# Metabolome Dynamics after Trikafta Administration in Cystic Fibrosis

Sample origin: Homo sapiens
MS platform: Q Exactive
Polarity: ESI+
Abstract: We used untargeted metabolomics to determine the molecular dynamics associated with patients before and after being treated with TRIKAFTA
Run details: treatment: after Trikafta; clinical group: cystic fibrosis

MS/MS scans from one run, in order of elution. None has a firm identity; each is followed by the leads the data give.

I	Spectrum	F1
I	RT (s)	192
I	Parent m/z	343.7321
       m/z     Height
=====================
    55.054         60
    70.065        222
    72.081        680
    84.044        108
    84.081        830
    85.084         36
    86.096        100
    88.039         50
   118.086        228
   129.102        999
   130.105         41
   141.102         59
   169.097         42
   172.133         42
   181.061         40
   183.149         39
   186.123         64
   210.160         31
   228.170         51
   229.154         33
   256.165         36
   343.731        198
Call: Fragments with one fitting formula: 141.102 C7H13N2O+, 129.102 C6H13N2O+, 118.086 C5H12NO2+, 86.096 C5H12N+, 84.081 C5H10N+, 84.044 C4H6NO+, 72.081 C4H10N+, 70.065 C4H8N+, 55.054 C4H7+.

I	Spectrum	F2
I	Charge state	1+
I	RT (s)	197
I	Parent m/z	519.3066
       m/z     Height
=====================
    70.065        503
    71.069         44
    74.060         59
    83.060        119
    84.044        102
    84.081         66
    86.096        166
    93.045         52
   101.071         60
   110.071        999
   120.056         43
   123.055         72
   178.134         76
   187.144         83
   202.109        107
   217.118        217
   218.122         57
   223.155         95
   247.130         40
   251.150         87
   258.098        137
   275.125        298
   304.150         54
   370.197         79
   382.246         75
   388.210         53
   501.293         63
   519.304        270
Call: Fragments with one fitting formula: 123.055 C6H7N2O+, 110.071 C5H8N3+, 101.071 C4H9N2O+, 93.045 C5H5N2+, 86.096 C5H12N+, 84.081 C5H10N+, 84.044 C4H6NO+, 83.060 C4H7N2+, 74.060 C3H8NO+, 70.065 C4H8N+.

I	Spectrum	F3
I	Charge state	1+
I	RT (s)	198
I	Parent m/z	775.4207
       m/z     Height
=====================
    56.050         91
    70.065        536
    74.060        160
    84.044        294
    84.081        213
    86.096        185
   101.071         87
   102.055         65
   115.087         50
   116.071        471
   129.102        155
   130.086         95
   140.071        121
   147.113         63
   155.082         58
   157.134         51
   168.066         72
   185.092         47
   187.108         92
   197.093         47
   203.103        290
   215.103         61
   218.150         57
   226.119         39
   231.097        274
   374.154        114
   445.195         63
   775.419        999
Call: Fragments with one fitting formula: 168.066 C8H10NO3+, 157.134 C8H17N2O+, 155.082 C7H11N2O2+, 147.113 C6H15N2O2+, 140.071 C7H10NO2+, 130.086 C6H12NO2+, 129.102 C6H13N2O+, 116.071 C5H10NO2+, 115.087 C5H11N2O+, 102.055 C4H8NO2+, 101.071 C4H9N2O+, 86.096 C5H12N+, 84.081 C5H10N+, 84.044 C4H6NO+, 74.060 C3H8NO+, 70.065 C4H8N+, 56.050 C3H6N+.

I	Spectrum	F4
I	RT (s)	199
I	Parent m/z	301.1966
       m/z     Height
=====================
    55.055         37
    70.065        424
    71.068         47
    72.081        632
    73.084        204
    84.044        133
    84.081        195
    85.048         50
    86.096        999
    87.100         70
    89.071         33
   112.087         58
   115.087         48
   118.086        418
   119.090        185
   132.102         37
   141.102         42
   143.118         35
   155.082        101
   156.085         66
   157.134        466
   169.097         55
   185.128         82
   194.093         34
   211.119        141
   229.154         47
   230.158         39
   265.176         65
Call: Fragments with one fitting formula: 155.082 C7H11N2O2+, 112.087 C5H10N3+, 86.096 C5H12N+, 84.081 C5H10N+, 84.044 C4H6NO+, 72.081 C4H10N+, 70.065 C4H8N+.

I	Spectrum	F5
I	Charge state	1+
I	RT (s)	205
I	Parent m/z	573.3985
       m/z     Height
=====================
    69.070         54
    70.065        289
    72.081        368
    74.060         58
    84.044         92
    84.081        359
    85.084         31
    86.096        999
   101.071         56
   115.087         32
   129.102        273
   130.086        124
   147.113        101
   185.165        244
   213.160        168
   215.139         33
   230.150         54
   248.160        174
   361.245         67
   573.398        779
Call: Ion C27H53N6O7+, likely [M+H]+ of C27H52N6O7; structure open. Estimated probability 0.88.
Fragment ions: 69.070: C5H9+; 70.065: C4H8N+; 72.081: C4H10N+; 74.060: C3H8NO+; 84.044: C4H6NO+; 84.081: C5H10N+; 86.096: C5H12N+; 101.071: C4H9N2O+; 129.102: C6H13N2O+; 130.086: C6H12NO2+; 147.113: C6H15N2O2+; 185.165: C10H21N2O+; 213.160: C11H21N2O2+; 230.150: C10H20N3O3+; 248.160: C10H22N3O4+; 361.245: C16H33N4O5+; 573.398: C27H53N6O7+ (precursor)

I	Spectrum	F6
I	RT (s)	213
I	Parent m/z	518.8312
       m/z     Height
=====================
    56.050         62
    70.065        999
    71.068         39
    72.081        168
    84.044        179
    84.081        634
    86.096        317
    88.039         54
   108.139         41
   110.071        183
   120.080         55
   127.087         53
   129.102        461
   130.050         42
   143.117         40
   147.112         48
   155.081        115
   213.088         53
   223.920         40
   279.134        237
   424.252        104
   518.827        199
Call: Fragments with one fitting formula: 155.081 C7H11N2O2+, 129.102 C6H13N2O+, 127.087 C6H11N2O+, 120.080 C8H10N+, 110.071 C5H8N3+, 88.039 C3H6NO2+, 86.096 C5H12N+, 84.081 C5H10N+, 84.044 C4H6NO+, 72.081 C4H10N+, 70.065 C4H8N+, 56.050 C3H6N+.

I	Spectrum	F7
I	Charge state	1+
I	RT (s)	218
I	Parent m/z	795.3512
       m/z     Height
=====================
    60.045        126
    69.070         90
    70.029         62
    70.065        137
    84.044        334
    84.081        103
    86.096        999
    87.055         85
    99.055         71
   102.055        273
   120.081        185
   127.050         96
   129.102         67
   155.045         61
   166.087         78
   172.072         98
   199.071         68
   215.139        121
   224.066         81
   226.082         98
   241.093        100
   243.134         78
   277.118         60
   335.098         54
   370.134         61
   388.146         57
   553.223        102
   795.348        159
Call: Fragments with one fitting formula: 172.072 C6H10N3O3+, 166.087 C9H12NO2+, 155.045 C6H7N2O3+, 129.102 C6H13N2O+, 127.050 C5H7N2O2+, 120.081 C8H10N+, 102.055 C4H8NO2+, 99.055 C4H7N2O+, 87.055 C3H7N2O+, 86.096 C5H12N+, 84.081 C5H10N+, 84.044 C4H6NO+, 70.065 C4H8N+, 70.029 C3H4NO+, 69.070 C5H9+, 60.045 C2H6NO+.

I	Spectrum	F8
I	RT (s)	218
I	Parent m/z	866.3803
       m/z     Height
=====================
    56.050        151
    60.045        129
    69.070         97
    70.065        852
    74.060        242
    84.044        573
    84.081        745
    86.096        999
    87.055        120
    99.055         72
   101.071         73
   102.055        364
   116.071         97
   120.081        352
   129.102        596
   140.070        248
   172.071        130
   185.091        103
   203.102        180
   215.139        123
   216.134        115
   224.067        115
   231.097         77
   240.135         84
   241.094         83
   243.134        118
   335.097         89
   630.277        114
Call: Fragments with one fitting formula: 172.071 C6H10N3O3+, 140.070 C7H10NO2+, 129.102 C6H13N2O+, 120.081 C8H10N+, 116.071 C5H10NO2+, 102.055 C4H8NO2+, 101.071 C4H9N2O+, 99.055 C4H7N2O+, 87.055 C3H7N2O+, 86.096 C5H12N+, 84.081 C5H10N+, 84.044 C4H6NO+, 74.060 C3H8NO+, 70.065 C4H8N+, 69.070 C5H9+, 60.045 C2H6NO+, 56.050 C3H6N+.

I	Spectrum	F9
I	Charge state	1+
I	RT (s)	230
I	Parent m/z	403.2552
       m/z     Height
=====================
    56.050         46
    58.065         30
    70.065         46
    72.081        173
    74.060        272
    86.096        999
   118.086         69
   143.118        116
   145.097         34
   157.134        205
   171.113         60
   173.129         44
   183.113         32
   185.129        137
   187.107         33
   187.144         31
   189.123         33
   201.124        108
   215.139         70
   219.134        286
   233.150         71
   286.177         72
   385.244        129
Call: Ion C18H35N4O6+, likely [M+H]+ of C18H34N4O6; structure open. Class: Polypeptides. A better scan would help confirm this. Estimated probability 0.92.
Fragment ions: 56.050: C3H6N+; 70.065: C4H8N+; 72.081: C4H10N+; 74.060: C3H8NO+; 86.096: C5H12N+; 118.086: C5H12NO2+; 143.118: C7H15N2O+; 157.134: C8H17N2O+; 171.113: C8H15N2O2+; 173.129: C8H17N2O2+; 185.129: C9H17N2O2+; 201.124: C9H17N2O3+; 215.139: C10H19N2O3+; 219.134: C9H19N2O4+; 233.150: C10H21N2O4+; 286.177: C13H24N3O4+; 385.244: C18H33N4O5+

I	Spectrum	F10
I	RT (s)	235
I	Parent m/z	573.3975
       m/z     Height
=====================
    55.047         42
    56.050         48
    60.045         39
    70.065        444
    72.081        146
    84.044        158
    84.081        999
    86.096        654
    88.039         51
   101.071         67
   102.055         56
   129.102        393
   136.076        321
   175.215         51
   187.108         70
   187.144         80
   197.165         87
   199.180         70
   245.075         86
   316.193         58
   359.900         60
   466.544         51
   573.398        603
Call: Candidate ion formulas, none certain: C27H53N6O7+, score 0.55. If right, neutral C27H52N6O7, [M+H]+. Assuming C27H53N6O7+: fragment formulas: 199.180 C11H23N2O+, 197.165 C11H21N2O+, 187.144 C9H19N2O2+, 187.108 C8H15N2O3+, 136.076 C8H10NO+, 129.102 C6H13N2O+, 102.055 C4H8NO2+, 101.071 C4H9N2O+, 88.039 C3H6NO2+, 86.096 C5H12N+, 84.081 C5H10N+, 84.044 C4H6NO+, 72.081 C4H10N+, 70.065 C4H8N+, 56.050 C3H6N+.

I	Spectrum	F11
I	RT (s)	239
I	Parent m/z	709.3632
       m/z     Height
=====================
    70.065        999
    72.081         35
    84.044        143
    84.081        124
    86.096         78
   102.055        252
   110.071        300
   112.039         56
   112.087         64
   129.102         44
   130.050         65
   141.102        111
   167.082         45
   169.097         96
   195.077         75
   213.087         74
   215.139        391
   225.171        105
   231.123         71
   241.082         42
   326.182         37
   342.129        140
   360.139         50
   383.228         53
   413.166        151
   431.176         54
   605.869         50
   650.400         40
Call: Fragments with one fitting formula: 169.097 C8H13N2O2+, 141.102 C7H13N2O+, 130.050 C5H8NO3+, 112.087 C5H10N3+, 112.039 C5H6NO2+, 110.071 C5H8N3+, 102.055 C4H8NO2+, 86.096 C5H12N+, 84.081 C5H10N+, 84.044 C4H6NO+, 70.065 C4H8N+.

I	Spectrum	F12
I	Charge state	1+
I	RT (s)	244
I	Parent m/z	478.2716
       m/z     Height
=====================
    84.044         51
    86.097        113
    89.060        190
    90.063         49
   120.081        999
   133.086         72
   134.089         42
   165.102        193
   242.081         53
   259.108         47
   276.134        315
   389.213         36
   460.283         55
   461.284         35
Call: Fragments with one fitting formula: 165.102 C9H13N2O+, 133.086 C6H13O3+, 120.081 C8H10N+, 89.060 C4H9O2+, 86.097 C5H12N+, 84.044 C4H6NO+.

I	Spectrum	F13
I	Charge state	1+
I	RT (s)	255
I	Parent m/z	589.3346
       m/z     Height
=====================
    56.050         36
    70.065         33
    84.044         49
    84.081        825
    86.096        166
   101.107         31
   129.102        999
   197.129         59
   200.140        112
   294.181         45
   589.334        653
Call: Fragments with one fitting formula: 129.102 C6H13N2O+, 86.096 C5H12N+, 84.081 C5H10N+. Candidate ion formulas, none certain: C29H45N6O7+, score 0.21.

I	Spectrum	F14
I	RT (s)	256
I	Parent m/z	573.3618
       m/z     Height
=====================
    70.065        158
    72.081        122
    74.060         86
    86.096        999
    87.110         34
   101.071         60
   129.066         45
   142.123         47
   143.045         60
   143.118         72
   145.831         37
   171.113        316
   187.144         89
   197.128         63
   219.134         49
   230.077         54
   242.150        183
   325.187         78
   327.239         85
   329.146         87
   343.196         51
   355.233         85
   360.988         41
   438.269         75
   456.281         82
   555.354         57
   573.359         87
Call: Ion formula probably C26H49N6O8+. Estimated probability 0.56.
Fragment ions: 70.065: C4H8N+; 72.081: C4H10N+; 74.060: C3H8NO+; 86.096: C5H12N+; 101.071: C4H9N2O+; 129.066: C5H9N2O2+; 142.123: C8H16NO+; 143.045: C5H7N2O3+; 143.118: C7H15N2O+; 171.113: C8H15N2O2+; 187.144: C9H19N2O2+; 197.128: C10H17N2O2+; 219.134: C9H19N2O4+; 230.077: C8H12N3O5+; 242.150: C11H20N3O3+; 327.239: C16H31N4O3+; 329.146: C13H21N4O6+; 456.281: C21H38N5O6+; 573.359: C26H49N6O8+ (precursor)
Possible structures for C26H48N6O8 [M+H]+ (probability): CCC(C)C(N)C(=O)NCC(=O)NC(C)C(=O)NC(C(=O)NC(C(=O)NC(CO)C(=O)O)C(C)CC)C(C)CC (in silico), p=0.05; CCC(C)C(NC(=O)C(N)CC(C)C)C(=O)NC(C(=O)NC(C(=O)NC(CCC(N)=O)C(=O)O)C(C)O)C(C)C, p=0.05; something else, p=0.90

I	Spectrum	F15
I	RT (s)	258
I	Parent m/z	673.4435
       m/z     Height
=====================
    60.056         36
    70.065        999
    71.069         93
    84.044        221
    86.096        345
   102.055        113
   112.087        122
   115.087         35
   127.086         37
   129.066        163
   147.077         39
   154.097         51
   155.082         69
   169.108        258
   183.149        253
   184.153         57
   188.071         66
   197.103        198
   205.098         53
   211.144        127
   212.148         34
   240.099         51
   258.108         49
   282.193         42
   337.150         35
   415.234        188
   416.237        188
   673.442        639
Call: Fragments with one fitting formula: 169.108 C7H13N4O+, 155.082 C7H11N2O2+, 154.097 C7H12N3O+, 129.066 C5H9N2O2+, 112.087 C5H10N3+, 102.055 C4H8NO2+, 86.096 C5H12N+, 84.044 C4H6NO+, 70.065 C4H8N+. Candidate ion formulas, none certain: C39H57N6O4+, score 0.18.

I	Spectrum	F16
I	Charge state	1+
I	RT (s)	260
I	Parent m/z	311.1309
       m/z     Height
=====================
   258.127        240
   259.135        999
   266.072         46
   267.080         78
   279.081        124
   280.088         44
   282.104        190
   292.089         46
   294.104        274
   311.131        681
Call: [M+H]+ of C19H19ClN2, probably Desloratadine, Clc1ccc2c(c1)CCc1cccnc1C2=C1CCNCC1. Class: Benzazepines. Estimated probability 0.81.
Fragment ions: 259.135: C19H17N+•; 279.081: C18H14ClN+•; 280.088: C18H15ClN+; 282.104: C18H17ClN+; 294.104: C19H17ClN+; 311.131: C19H20ClN2+ (precursor)
Possible structures for C19H19ClN2 [M+H]+ (probability): Desloratadine, Clc1ccc2c(c1)CCc1cccnc1C2=C1CCNCC1, p=0.81; Clc1ccc2c(c1)CCc1ccncc1C2=C1CCNCC1, p=0.04; something else, p=0.15

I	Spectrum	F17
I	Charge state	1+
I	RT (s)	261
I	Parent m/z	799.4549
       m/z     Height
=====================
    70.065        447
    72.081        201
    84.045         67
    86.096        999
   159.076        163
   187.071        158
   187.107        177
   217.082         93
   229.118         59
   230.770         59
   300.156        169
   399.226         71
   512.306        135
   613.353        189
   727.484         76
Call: Ion C36H63N8O12+, likely [M+H]+ of C36H62N8O12; structure open. Class: Carboxylic acids and derivatives. Estimated probability 0.86.
Fragment ions: 70.065: C4H8N+; 72.081: C4H10N+; 84.045: C4H6NO+; 86.096: C5H12N+; 159.076: C6H11N2O3+; 187.071: C7H11N2O4+; 187.107: C8H15N2O3+; 229.118: C10H17N2O4+; 399.226: C19H27N8O2+

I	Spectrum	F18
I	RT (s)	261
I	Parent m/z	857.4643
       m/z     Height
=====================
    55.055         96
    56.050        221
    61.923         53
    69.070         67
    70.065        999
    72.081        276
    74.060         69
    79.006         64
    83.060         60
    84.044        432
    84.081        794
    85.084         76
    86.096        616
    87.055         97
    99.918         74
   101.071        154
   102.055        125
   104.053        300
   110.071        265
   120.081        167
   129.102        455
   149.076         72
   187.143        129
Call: Ion formula C38H65N8O14+; adduct and structure open. A better scan would help confirm this. Estimated probability 0.93.
Fragment ions: 55.055: C4H7+; 56.050: C3H6N+; 69.070: C5H9+; 70.065: C4H8N+; 72.081: C4H10N+; 74.060: C3H8NO+; 83.060: C4H7N2+; 84.044: C4H6NO+; 84.081: C5H10N+; 86.096: C5H12N+; 87.055: C3H7N2O+; 101.071: C4H9N2O+; 102.055: C4H8NO2+; 110.071: C5H8N3+; 120.081: C8H10N+; 129.102: C6H13N2O+; 187.143: C9H19N2O2+

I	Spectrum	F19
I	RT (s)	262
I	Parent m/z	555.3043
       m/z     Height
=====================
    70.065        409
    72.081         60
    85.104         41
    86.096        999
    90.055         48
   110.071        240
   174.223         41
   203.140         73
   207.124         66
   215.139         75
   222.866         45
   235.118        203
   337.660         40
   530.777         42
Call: Fragments with one fitting formula: 110.071 C5H8N3+, 86.096 C5H12N+, 72.081 C4H10N+, 70.065 C4H8N+.
